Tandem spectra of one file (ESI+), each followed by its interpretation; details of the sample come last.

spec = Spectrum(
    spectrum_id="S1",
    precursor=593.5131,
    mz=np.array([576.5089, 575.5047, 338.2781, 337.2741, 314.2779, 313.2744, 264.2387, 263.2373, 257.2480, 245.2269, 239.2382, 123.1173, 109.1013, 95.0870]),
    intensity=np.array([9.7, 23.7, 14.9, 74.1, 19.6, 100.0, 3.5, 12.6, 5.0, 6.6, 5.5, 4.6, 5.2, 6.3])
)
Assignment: Best ion formula, uncertain: C37H69O5+. tR 10.6 min.
Fragment ions: 575.5047 = C37H67O4+ (loss of H2O); 337.2741 = C21H37O3+; 313.2744 = C19H37O3+; 263.2373 = C18H31O+; 257.2480 = C16H33O2+; 245.2269 = C18H29+; 239.2382 = C16H31O+; 123.1173 = C9H15+; 109.1013 = C8H13+

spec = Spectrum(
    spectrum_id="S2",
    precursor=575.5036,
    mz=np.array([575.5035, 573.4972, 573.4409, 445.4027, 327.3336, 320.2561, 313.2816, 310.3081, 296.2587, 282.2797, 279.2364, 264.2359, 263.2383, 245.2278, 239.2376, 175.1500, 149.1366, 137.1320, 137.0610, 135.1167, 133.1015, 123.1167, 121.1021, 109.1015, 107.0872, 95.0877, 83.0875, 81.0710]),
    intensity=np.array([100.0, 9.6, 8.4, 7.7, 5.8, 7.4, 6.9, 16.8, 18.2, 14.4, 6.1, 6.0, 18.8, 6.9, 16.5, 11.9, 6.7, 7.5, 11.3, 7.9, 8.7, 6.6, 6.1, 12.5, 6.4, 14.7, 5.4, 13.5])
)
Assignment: Best ion formula, uncertain: C37H67O4+. tR 10.6 min.

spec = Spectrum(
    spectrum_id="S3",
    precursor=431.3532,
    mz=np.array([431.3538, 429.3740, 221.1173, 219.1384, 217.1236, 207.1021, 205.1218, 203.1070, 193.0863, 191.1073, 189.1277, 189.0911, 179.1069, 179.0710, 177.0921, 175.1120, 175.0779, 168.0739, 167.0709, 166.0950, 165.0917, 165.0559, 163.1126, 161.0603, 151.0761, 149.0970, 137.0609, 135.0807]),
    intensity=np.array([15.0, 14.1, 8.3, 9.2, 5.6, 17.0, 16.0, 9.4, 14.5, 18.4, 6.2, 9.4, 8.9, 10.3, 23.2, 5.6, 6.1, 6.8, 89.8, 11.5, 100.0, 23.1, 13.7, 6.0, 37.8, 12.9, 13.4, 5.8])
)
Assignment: Best ion formula, uncertain: C28H47O3+. This scan alone may not settle the call. tR 10.6 min.
Fragment ions: 431.3538 = precursor; 221.1173 = C13H17O3+; 219.1384 = C14H19O2+; 217.1236 = C14H17O2+; 207.1021 = C12H15O3+; 203.1070 = C13H15O2+; 193.0863 = C11H13O3+; 191.1073 = C12H15O2+; 189.1277 = C13H17O+; 189.0911 = C12H13O2+; 179.1069 = C11H15O2+; 179.0710 = C10H11O3+; 177.0921 = C11H13O2+; 175.1120 = C12H15O+; 167.0709 = C9H11O3+; 165.0917 = C10H13O2+; 165.0559 = C9H9O3+; 163.1126 = C11H15O+; 161.0603 = C10H9O2+; 151.0761 = C9H11O2+; 149.0970 = C10H13O+; 137.0609 = C8H9O2+; 135.0807 = C9H11O+
Structure candidates for C28H46O3 [M+H]+, most likely first: CC1=C(C)C2=C(CCC(C)(CCCC(C)CCCC(C)CCCC(C)C)O2)C(=O)C1=O, p=7%; CC(=CCC1=C(O)C(C)=C(C)C(=O)C1=O)CCCC(C)CCCC(C)CCCC(C)C, p=4%; Cc1c(O)cc2c(c1C)OC(C)(CCCC(C)CCCC(C)CCCC(C)C)CC2=O, p=3%; something else, p=86%

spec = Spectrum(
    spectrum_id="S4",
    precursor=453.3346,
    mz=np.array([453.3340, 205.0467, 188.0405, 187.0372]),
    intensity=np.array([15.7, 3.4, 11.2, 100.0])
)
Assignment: Best ion formula, uncertain: C28H46NaO3+. tR 10.6 min.
Fragment ions: 453.3340 = precursor; 187.0372 = C9H8NaO3+
Structure candidates for C28H46O3 [M+Na]+, most likely first: Cc1c(O)cc2c(c1C=O)OC(C)(CCCC(C)CCCC(C)CCCC(C)C)CC2, p=11%; Cc1cc(O)c(C=O)c2c1OC(C)(CCCC(C)CCCC(C)CCCC(C)C)CC2, p=10%; CC(=O)c1c(O)ccc2c1OC(C)(CCCC(C)CCCC(C)CCCC(C)C)CC2, p=6%; CC(=O)c1cc2c(cc1O)OC(C)(CCCC(C)CCCC(C)CCCC(C)C)CC2, p=4%; something else, p=69%

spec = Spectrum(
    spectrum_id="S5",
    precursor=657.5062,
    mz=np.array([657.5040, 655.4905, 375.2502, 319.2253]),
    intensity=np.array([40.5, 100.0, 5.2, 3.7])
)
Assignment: The ion is C39H70NaO6+. tR 10.8 min.

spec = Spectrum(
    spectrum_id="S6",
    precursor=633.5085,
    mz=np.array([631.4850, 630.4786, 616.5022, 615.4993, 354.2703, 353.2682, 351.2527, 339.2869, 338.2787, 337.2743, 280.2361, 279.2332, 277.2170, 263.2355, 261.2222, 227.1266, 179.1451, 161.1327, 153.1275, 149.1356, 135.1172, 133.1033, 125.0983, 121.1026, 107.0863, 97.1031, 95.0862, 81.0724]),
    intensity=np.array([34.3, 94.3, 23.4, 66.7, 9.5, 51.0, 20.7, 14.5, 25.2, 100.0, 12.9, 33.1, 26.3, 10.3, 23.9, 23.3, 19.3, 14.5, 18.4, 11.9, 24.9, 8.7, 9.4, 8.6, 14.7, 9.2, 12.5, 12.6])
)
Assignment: Ion C37H70NaO6+, likely [M+Na]+ of C37H70O6; structure open. This scan alone may not settle the call. tR 10.8 min.
Fragment ions: 615.4993 = C37H68NaO5+ (loss of H2O); 353.2682 = C19H38NaO4+; 351.2527 = C19H36NaO4+; 339.2869 = C19H40NaO3+; 279.2332 = C18H31O2+; 277.2170 = C18H29O2+; 263.2355 = C16H32NaO+; 261.2222 = C18H29O+; 227.1266 = C10H20NaO4+; 161.1327 = C12H17+; 153.1275 = C10H17O+; 135.1172 = C10H15+; 121.1026 = C9H13+; 107.0863 = C8H11+; 95.0862 = C7H11+

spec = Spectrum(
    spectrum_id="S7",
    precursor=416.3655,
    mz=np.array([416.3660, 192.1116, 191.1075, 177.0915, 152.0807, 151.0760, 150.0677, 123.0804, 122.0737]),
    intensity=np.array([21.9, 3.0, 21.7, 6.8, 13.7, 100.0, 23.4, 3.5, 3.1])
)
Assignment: Candidate ion formulas, none certain: C24H51NO2P+, score 0.11. tR 10.8 min.

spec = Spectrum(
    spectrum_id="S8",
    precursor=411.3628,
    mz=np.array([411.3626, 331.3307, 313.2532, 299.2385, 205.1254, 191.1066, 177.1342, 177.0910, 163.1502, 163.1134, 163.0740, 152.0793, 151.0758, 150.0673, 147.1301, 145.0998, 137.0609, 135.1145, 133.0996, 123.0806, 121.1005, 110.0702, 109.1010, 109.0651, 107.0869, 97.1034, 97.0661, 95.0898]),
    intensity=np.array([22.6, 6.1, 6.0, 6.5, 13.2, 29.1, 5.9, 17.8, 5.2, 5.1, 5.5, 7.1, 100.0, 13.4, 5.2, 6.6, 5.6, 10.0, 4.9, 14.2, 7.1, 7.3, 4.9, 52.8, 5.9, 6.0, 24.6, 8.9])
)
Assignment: Best ion formula, uncertain: C29H47O+. Another ion of the same compound would help confirm this. Much of the strong signal is not assigned to this ion. tR 10.8 min.

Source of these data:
Source given for the study: food metagenome
Mass spectrometer: maXis
Method: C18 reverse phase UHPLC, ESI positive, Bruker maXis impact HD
Setting: solid material, frozen
Extract: ethanol-water (19:1)
Material: Nutrition_bar_or_meal_replacement_bar_NFS
Food category: food_source_complex
Data set: GFOP - Food - Beverage - Data set 1
MassIVE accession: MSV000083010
